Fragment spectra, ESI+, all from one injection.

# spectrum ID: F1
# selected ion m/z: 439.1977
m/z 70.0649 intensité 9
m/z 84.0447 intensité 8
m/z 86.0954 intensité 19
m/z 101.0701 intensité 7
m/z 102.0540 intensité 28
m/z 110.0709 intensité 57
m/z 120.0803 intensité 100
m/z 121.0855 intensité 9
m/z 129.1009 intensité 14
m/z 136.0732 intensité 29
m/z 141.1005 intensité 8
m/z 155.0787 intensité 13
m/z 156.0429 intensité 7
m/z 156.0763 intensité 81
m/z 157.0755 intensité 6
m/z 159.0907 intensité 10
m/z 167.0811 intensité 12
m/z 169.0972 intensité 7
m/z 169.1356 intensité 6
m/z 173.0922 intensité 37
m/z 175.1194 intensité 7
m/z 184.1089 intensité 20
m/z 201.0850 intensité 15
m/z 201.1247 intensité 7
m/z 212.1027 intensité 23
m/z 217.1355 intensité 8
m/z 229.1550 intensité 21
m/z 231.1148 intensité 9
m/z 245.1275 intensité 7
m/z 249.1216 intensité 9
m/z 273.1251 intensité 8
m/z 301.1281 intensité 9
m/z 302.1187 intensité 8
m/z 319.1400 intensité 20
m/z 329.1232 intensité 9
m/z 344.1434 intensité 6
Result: Fragments with one fitting formula: 167.0811 C8H11N2O2+, 159.0907 C10H11N2+, 157.0755 C10H9N2+, 156.0763 C6H10N3O2+, 110.0709 C5H8N3+, 102.0540 C4H8NO2+, 101.0701 C4H9N2O+, 84.0447 C4H6NO+, 70.0649 C4H8N+. It comes off at 2.9 min.

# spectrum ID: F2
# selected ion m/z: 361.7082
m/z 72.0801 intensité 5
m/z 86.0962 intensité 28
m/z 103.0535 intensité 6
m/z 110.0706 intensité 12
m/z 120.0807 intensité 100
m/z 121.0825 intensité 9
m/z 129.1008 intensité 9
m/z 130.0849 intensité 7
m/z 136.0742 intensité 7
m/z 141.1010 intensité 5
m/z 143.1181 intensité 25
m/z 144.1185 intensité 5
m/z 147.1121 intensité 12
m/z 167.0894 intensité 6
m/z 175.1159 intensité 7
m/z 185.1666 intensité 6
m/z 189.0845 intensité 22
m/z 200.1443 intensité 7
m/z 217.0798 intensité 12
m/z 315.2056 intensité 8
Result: Fragments with one fitting formula: 147.1121 C6H15N2O2+, 110.0706 C5H8N3+, 103.0535 C8H7+, 86.0962 C5H12N+, 72.0801 C4H10N+. It comes off at 2.9 min.

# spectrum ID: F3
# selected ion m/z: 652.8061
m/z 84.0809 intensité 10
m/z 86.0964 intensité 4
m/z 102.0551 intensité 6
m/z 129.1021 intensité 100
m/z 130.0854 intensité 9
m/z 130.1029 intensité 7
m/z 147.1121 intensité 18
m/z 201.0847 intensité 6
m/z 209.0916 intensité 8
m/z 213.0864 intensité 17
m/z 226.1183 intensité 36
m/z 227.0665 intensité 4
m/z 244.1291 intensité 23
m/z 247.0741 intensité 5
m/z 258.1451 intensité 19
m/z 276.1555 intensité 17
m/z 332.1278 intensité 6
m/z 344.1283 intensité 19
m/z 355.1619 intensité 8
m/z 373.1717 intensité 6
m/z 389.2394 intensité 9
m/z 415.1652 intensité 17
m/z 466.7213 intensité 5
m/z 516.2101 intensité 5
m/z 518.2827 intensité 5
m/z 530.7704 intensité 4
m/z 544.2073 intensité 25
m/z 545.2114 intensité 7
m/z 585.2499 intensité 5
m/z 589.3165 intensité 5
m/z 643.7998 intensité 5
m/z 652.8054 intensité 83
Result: Fragments with one fitting formula: 147.1121 C6H15N2O2+, 130.0854 C6H12NO2+, 129.1021 C6H13N2O+, 102.0551 C4H8NO2+, 84.0809 C5H10N+. It comes off at 2.9 min.

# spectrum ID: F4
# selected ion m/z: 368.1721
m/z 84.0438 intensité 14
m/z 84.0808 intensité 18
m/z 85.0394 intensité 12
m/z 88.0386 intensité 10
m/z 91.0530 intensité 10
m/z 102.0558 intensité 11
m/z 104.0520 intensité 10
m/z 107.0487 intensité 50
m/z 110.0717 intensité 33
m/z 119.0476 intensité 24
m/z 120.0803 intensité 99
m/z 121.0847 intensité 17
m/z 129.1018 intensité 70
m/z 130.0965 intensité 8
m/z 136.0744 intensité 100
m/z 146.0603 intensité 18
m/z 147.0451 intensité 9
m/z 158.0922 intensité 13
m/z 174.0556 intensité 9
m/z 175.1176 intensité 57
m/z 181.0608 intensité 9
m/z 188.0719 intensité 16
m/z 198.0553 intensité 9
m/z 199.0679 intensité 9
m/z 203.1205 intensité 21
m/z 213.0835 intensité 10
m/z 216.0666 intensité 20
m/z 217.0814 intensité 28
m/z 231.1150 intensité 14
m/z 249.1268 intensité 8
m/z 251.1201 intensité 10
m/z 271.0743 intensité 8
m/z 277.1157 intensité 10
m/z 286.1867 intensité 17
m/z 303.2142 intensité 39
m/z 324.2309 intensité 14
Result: Fragments with one fitting formula: 158.0922 C6H12N3O2+, 130.0965 C5H12N3O+, 129.1018 C6H13N2O+, 107.0487 C7H7O+, 88.0386 C3H6NO2+, 85.0394 C3H5N2O+, 84.0808 C5H10N+, 84.0438 C4H6NO+. It comes off at 2.9 min.

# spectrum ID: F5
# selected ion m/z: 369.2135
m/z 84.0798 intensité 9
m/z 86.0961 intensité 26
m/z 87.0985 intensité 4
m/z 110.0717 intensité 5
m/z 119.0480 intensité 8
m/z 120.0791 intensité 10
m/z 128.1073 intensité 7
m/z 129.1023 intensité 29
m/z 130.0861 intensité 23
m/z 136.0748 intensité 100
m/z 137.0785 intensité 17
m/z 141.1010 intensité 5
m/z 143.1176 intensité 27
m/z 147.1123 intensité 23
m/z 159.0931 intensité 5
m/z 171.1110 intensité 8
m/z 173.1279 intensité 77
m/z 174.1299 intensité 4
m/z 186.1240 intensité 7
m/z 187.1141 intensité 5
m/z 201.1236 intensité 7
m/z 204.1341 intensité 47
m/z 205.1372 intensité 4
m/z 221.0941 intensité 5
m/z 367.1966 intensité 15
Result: Tentative composition C17H29N4O5+. It comes off at 2.9 min.
Peak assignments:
m/z 204.1341 C8H18N3O3+
m/z 201.1236 C9H17N2O3+
m/z 173.1279 C8H17N2O2+
m/z 147.1123 C6H15N2O2+
m/z 143.1176 C7H15N2O+
m/z 141.1010 C7H13N2O+
m/z 136.0748 C8H10NO+
m/z 130.0861 C6H12NO2+
m/z 129.1023 C6H13N2O+
m/z 128.1073 C7H14NO+
m/z 119.0480 C8H7O+
m/z 110.0717 C5H8N3+
m/z 86.0961 C5H12N+
m/z 84.0798 C5H10N+

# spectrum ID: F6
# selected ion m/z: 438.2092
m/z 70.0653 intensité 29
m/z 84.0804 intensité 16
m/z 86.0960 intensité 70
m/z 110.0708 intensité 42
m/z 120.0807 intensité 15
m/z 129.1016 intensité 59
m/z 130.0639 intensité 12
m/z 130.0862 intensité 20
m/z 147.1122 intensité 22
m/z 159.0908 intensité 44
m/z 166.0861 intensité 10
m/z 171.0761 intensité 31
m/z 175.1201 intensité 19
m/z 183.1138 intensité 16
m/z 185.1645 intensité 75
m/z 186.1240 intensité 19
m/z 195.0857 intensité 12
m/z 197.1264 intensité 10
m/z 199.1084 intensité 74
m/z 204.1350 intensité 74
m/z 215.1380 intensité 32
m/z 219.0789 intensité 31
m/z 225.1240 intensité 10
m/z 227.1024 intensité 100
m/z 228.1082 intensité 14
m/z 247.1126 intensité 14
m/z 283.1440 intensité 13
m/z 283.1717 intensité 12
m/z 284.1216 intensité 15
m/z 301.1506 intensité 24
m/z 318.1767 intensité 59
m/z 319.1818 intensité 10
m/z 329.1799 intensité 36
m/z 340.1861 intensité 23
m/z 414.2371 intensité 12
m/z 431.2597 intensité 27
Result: Tentative composition C17H32N3O10+. This spectrum alone may not be enough to confirm it. It comes off at 2.9 min.
Peak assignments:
m/z 340.1861 C16H26N3O5+ (loss of CH6O5)
m/z 329.1799 C13H29O9+
m/z 301.1506 C14H23NO6+•
m/z 227.1024 C10H15N2O4+
m/z 219.0789 C16H11O+
m/z 215.1380 C10H19N2O3+
m/z 195.0857 C7H15O6+
m/z 185.1645 C10H21N2O+
m/z 171.0761 C7H11N2O3+
m/z 166.0861 C9H12NO2+
m/z 159.0908 C10H11N2+
m/z 147.1122 C6H15N2O2+
m/z 130.0862 C6H12NO2+
m/z 130.0639 C9H8N+
m/z 129.1016 C6H13N2O+
m/z 110.0708 C5H8N3+
m/z 86.0960 C5H12N+
m/z 84.0804 C5H10N+
m/z 70.0653 C4H8N+

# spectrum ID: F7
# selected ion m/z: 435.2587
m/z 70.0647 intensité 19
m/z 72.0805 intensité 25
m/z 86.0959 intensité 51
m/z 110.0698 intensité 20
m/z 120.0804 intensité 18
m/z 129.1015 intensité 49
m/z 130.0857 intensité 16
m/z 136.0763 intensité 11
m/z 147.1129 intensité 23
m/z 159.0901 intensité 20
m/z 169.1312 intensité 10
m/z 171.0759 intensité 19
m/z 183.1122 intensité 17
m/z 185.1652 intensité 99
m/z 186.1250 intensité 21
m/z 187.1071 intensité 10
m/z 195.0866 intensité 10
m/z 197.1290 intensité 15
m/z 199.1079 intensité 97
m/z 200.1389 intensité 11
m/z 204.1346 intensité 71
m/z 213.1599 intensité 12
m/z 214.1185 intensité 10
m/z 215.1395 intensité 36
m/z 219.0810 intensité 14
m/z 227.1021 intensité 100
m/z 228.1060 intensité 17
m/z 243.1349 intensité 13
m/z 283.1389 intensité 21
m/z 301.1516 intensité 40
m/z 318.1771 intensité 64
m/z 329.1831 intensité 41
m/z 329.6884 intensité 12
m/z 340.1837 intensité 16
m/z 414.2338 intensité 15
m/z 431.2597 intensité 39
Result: Fragments with one fitting formula: 171.0759 C7H11N2O3+, 130.0857 C6H12NO2+, 129.1015 C6H13N2O+, 86.0959 C5H12N+, 72.0805 C4H10N+, 70.0647 C4H8N+. It comes off at 2.9 min.

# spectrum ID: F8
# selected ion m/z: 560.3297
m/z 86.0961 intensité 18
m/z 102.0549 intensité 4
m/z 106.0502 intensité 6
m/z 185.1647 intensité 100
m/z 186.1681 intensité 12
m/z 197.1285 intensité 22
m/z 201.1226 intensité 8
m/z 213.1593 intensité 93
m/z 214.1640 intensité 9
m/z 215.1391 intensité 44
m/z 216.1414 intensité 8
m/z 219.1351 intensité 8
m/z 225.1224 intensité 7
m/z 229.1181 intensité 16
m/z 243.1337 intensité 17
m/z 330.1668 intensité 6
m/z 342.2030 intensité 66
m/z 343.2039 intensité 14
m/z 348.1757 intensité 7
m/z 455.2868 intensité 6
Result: [M+H]+ of C25H45N5O9; a weak lead is CCC(C)C(NC(=O)C(NC(=O)C(CC(C)C)NC(=O)C(N)CCC(=O)O)C(C)C)C(=O)NC(CO)C(=O)O or something close to it. It comes off at 2.9 min.
Peak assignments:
m/z 348.1757 C14H26N3O7+
m/z 342.2030 C18H30O6+•
m/z 243.1337 C11H19N2O4+
m/z 229.1181 C10H17N2O4+
m/z 225.1224 C11H17N2O3+
m/z 215.1391 C10H19N2O3+
m/z 213.1593 C11H21N2O2+
m/z 201.1226 C9H17N2O3+
m/z 197.1285 C10H17N2O2+
m/z 185.1647 C10H21N2O+
m/z 106.0502 C3H8NO3+
m/z 102.0549 C4H8NO2+
m/z 86.0961 C5H12N+

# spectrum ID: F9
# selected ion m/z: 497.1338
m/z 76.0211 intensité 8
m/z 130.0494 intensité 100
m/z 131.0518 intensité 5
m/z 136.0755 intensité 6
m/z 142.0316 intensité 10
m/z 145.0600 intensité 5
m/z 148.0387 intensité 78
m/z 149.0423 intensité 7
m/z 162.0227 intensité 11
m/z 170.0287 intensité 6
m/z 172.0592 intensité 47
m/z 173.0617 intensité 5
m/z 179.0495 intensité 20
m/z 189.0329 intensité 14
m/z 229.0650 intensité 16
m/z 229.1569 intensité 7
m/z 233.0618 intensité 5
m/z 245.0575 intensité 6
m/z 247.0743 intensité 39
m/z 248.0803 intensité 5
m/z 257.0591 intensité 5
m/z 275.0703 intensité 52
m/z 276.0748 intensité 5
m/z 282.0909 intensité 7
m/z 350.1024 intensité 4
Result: Likely formula C20H24N4O9S ([M+H]+, ion C20H25N4O9S+). Likely class: Carboxylic acids and derivatives. It comes off at 3.0 min.
Peak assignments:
m/z 275.0703 C18H11O3+
m/z 233.0618 C13H13O2S+
m/z 229.0650 C5H13N2O8+
m/z 179.0495 C13H7O+
m/z 172.0592 C7H10NO4+
m/z 170.0287 C3H8NO7+
m/z 148.0387 C8H6NO2+
m/z 145.0600 C5H9N2O3+
m/z 142.0316 C6H8NOS+
m/z 136.0755 C8H10NO+
m/z 130.0494 C5H8NO3+
m/z 76.0211 C2H6NS+
Candidates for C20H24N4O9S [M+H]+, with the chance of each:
10% CC(=O)NC(CCC(=O)NC(CSC(=O)c1ccccc1NC=O)C(=O)NCC(=O)O)C(=O)O (in silico)
90% not listed

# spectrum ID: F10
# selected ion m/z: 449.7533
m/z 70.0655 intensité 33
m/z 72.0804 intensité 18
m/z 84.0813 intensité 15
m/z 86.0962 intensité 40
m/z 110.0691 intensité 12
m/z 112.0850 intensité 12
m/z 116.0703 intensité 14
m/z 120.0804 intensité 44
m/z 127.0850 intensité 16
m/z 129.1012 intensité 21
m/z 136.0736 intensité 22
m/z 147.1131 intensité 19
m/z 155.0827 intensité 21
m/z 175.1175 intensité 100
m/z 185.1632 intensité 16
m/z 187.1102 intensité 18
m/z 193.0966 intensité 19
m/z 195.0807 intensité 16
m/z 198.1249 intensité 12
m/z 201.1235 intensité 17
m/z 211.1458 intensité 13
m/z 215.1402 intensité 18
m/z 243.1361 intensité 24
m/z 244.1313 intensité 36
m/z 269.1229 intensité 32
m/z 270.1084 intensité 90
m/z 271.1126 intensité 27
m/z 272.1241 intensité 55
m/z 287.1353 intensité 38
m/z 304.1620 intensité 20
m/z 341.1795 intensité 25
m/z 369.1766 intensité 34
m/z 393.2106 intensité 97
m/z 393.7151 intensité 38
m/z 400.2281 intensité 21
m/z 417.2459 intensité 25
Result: Fragments with one fitting formula: 116.0703 C5H10NO2+, 86.0962 C5H12N+, 72.0804 C4H10N+. It comes off at 3.0 min.

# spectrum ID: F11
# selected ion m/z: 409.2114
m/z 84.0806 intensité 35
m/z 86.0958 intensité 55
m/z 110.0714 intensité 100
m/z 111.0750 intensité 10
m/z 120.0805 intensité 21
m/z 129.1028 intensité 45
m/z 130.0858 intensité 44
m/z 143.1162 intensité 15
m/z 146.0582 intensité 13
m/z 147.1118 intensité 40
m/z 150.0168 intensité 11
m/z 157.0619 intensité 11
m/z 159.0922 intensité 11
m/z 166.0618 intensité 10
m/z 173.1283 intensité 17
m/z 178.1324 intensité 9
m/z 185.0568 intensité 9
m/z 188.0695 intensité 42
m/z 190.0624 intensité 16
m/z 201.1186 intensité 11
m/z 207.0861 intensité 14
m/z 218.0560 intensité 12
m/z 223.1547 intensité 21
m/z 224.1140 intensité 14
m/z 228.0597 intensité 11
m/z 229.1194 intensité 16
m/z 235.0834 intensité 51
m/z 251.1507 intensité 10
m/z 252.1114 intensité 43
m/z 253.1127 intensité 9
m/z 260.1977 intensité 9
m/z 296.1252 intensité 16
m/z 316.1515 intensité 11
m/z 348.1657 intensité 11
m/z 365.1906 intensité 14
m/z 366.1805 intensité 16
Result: Tentative composition C16H33N4O6S+. This ion alone may not settle the call. It comes off at 3.0 min.
Peak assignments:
m/z 316.1515 C10H26N3O6S+ (loss of C6H7N)
m/z 251.1507 C14H21NO3+•
m/z 229.1194 C13H15N3O+•
m/z 224.1140 C11H16N2O3+•
m/z 223.1547 C11H19N4O+
m/z 218.0560 C10H8N3O3+
m/z 190.0624 C11H10O3+•
m/z 188.0695 C11H10NO2+
m/z 178.1324 C10H16N3+
m/z 173.1283 C8H17N2O2+
m/z 166.0618 C9H10O3+•
m/z 147.1118 C6H15N2O2+
m/z 146.0582 C7H6N4+•
m/z 130.0858 C6H12NO2+
m/z 129.1028 C6H13N2O+
m/z 110.0714 C5H8N3+
m/z 86.0958 C5H12N+
m/z 84.0806 C5H10N+

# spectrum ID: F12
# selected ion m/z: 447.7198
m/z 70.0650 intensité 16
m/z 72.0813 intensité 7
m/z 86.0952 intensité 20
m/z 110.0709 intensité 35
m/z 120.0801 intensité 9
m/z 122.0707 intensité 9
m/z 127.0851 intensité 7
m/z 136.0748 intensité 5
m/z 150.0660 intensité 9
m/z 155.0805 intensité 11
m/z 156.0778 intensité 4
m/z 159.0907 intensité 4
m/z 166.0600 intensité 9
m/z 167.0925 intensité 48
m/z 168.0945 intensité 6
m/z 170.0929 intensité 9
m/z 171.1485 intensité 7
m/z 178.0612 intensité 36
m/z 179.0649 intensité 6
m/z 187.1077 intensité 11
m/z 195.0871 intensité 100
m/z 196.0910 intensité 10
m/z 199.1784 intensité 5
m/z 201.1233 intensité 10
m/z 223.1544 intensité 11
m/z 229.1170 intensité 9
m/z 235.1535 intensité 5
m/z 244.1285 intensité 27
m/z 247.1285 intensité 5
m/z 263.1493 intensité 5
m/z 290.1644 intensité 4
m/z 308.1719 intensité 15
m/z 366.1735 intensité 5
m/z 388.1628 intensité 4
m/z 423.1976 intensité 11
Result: Fragments with one fitting formula: 171.1485 C9H19N2O+, 167.0925 C7H11N4O+, 166.0600 C7H8N3O2+, 122.0707 C6H8N3+, 110.0709 C5H8N3+, 70.0650 C4H8N+. It comes off at 3.0 min.

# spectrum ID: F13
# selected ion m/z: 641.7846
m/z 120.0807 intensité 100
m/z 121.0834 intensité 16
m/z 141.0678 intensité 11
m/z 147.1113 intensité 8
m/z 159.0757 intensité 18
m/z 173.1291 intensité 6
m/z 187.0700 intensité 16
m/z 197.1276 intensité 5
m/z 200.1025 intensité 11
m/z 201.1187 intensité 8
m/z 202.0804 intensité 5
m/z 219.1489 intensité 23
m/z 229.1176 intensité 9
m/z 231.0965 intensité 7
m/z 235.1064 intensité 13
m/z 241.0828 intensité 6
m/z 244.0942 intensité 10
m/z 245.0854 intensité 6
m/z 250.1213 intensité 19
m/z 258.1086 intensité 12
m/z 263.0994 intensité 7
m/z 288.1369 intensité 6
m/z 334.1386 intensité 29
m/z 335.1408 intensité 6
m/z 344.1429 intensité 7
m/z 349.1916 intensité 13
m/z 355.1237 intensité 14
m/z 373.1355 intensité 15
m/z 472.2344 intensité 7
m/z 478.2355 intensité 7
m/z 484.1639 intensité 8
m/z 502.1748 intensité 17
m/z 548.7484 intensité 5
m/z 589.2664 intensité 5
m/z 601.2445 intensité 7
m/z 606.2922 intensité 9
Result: Fragments with one fitting formula: 159.0757 C6H11N2O3+. It comes off at 3.0 min.

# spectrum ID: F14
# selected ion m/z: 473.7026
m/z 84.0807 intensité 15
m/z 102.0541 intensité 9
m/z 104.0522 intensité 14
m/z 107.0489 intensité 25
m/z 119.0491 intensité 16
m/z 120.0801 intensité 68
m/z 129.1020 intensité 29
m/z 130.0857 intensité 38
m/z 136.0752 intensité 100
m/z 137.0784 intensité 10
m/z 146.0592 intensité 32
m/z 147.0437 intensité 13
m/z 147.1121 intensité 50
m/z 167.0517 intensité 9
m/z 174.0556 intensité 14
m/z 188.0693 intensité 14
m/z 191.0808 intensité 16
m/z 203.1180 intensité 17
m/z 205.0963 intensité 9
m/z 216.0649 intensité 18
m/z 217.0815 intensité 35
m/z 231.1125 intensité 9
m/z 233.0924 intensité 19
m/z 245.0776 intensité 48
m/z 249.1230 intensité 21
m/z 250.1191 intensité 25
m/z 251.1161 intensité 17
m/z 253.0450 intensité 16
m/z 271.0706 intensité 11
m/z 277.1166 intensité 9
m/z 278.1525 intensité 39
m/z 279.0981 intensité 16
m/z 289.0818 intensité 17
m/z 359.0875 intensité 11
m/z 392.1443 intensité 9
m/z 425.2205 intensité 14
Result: Fragments with one fitting formula: 147.1121 C6H15N2O2+, 136.0752 C8H10NO+, 130.0857 C6H12NO2+, 129.1020 C6H13N2O+, 107.0489 C7H7O+, 102.0541 C4H8NO2+, 84.0807 C5H10N+. It comes off at 3.0 min.

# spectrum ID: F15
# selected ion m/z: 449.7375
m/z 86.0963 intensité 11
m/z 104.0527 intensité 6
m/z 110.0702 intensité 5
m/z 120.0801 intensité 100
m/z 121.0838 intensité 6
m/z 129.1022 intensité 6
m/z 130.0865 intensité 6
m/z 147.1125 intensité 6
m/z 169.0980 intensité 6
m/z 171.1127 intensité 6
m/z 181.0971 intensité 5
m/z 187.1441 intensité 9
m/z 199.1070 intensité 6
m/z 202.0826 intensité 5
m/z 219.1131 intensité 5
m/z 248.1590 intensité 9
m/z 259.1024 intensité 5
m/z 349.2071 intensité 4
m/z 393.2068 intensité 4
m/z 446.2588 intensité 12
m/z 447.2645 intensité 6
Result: Fragments with one fitting formula: 171.1127 C8H15N2O2+, 147.1125 C6H15N2O2+, 129.1022 C6H13N2O+, 86.0963 C5H12N+. It comes off at 3.0 min.

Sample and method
Sample origin: Mus musculus
Acquired on: impact
Method: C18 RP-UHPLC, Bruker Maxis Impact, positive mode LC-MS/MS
Tags: GNPS, Metabolomics, mus musculus
